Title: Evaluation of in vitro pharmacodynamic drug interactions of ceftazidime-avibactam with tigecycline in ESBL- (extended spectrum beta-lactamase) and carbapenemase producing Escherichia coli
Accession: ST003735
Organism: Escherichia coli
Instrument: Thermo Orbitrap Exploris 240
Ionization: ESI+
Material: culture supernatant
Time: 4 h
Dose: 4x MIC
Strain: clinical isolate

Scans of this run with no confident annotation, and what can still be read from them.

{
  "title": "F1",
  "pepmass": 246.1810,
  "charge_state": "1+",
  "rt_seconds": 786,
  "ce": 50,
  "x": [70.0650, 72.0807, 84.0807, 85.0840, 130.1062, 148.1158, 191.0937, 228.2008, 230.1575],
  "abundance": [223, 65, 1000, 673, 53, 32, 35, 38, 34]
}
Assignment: [M+H]+ of C11H23N3O3; a weak lead is Lysylvaline, CC(C)C(NC(=O)C(N)CCCCN)C(=O)O or something close to it. Class: Carboxylic acids and derivatives.
Peak formulas, by exact mass: m/z 70.0650 C4H8N+; m/z 72.0807 C4H10N+; m/z 84.0807 C5H10N+
Chance of each structure for C11H23N3O3 [M+H]+: Lysylvaline, CC(C)C(NC(=O)C(N)CCCCN)C(=O)O, p=0.15; none of these, p=0.85

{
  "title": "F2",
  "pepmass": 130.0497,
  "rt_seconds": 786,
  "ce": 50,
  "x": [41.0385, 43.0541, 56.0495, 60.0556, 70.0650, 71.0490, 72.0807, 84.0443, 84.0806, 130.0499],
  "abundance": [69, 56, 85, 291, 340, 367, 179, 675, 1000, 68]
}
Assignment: The ion is C5H8NO3+. The spectrum may be mixed.

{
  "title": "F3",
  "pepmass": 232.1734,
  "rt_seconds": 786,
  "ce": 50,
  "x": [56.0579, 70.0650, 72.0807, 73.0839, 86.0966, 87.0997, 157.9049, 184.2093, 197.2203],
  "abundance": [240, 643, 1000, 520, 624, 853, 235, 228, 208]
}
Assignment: The ion is C11H23N2O3+. What was isolated is the M+1 isotope of that ion.

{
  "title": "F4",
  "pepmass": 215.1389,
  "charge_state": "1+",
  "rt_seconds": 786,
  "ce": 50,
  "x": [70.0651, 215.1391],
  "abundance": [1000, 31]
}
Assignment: Likely H-Pro-Val-OH, CC(C)C(NC(=O)C1CCCN1)C(=O)O or a close isomer (C10H18N2O3, [M+H]+). Class: Carboxylic acids and derivatives.
Peak formulas, by exact mass: m/z 70.0651 C4H8N+; m/z 215.1391 C10H19N2O3+ (precursor)
Chance of each structure for C10H18N2O3 [M+H]+: H-Pro-Val-OH, CC(C)C(NC(=O)C1CCCN1)C(=O)O, p=0.78; none of these, p=0.22

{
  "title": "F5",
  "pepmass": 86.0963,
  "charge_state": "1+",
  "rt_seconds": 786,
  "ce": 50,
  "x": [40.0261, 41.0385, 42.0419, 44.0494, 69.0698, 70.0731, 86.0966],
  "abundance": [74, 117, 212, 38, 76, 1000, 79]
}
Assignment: The ion is C5H12N+. May be an in-source fragment. Much of the strong signal is not assigned to this ion.

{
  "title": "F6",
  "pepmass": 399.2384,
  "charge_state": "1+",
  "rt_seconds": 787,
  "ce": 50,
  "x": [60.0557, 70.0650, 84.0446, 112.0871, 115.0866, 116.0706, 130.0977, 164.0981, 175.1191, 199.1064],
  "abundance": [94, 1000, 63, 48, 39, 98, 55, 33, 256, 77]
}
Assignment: Formula candidates: C22H31N4O3+ (87% of fragment height). If right, neutral C22H30N4O3, [M+H]+. Under C22H31N4O3+: main product ions: 175.1191 C6H15N4O2+, 130.0977 C5H12N3O+, 116.0706 C5H10NO2+, 112.0871 C5H10N3+, 84.0446 C4H6NO+, 70.0650 C4H8N+.

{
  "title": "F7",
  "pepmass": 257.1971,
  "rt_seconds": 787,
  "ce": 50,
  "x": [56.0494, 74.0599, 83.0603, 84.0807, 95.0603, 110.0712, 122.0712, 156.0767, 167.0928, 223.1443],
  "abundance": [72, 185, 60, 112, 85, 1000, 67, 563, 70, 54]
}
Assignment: Tentative composition C12H25N4O2+. The spectrum may be mixed.
Peak formulas, by exact mass: m/z 56.0494 C3H6N+; m/z 74.0599 C3H8NO+; m/z 83.0603 C4H7N2+; m/z 84.0807 C5H10N+; m/z 95.0603 C5H7N2+; m/z 110.0712 C5H8N3+; m/z 122.0712 C6H8N3+; m/z 156.0767 C6H10N3O2+

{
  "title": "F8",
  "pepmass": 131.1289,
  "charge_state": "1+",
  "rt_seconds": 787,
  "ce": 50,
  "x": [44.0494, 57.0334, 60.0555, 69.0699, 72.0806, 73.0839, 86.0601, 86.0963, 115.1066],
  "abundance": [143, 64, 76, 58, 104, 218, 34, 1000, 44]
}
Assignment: Likely formula C5H14N4 ([M+H]+, ion C5H15N4+).
